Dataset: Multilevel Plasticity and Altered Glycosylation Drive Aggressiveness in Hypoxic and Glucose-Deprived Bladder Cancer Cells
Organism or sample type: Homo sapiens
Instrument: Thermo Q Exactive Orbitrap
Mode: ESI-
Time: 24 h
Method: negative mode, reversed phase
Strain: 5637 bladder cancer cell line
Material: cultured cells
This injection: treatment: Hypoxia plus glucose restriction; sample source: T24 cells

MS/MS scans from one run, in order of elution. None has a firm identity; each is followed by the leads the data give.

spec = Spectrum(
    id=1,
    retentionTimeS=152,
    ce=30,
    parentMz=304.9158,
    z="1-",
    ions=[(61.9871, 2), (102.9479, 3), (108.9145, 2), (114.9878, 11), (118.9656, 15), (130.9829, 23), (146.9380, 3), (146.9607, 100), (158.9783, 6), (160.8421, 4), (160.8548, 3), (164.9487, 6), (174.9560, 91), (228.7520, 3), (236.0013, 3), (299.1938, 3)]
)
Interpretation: Reads as inorganic or metal-containing ion. Confidence 0.80.

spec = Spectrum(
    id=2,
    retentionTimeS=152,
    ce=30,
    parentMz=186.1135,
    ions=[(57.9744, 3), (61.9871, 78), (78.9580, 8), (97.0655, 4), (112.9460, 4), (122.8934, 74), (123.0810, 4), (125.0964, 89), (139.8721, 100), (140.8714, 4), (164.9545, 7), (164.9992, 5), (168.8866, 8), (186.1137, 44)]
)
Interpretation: Tentative composition C9H16NO3-. The spectrum may be mixed.

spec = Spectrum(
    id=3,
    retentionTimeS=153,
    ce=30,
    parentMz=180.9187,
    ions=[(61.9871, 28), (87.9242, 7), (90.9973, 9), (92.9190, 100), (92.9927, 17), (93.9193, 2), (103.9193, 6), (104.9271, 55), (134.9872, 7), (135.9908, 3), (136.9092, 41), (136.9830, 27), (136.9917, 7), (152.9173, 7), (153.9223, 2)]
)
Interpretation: Reads as inorganic or metal-containing ion. Confidence 0.80. The spectrum may be mixed.

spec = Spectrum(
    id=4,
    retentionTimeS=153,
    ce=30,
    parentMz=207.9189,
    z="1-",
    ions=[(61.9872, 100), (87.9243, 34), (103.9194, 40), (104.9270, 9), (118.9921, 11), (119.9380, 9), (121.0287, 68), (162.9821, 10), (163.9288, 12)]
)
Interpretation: Reads as inorganic or metal-containing ion. Confidence 0.80.

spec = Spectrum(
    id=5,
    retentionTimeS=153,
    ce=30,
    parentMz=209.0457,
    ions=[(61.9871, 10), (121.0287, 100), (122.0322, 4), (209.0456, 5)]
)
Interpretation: Composition C10H9O5-; not identified further. A better scan would help confirm this.

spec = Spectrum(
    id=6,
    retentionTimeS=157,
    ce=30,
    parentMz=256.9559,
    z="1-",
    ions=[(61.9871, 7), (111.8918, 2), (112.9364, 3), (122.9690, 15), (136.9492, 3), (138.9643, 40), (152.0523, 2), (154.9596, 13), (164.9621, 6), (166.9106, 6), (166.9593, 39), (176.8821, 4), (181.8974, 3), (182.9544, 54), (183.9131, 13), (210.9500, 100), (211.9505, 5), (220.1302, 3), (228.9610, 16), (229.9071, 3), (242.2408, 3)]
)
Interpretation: Reads as inorganic or metal-containing ion. Confidence 0.80.

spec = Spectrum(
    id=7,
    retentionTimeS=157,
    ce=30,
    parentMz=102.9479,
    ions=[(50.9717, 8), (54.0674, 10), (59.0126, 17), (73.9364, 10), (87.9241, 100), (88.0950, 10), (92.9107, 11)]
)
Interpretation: Reads as inorganic or metal-containing ion. Confidence 0.65.

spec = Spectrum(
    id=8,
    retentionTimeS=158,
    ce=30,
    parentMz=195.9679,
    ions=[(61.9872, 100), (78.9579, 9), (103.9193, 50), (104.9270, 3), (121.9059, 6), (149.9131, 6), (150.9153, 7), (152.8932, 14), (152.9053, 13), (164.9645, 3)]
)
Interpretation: Reads as inorganic or metal-containing ion. Confidence 0.80. The spectrum may be mixed.
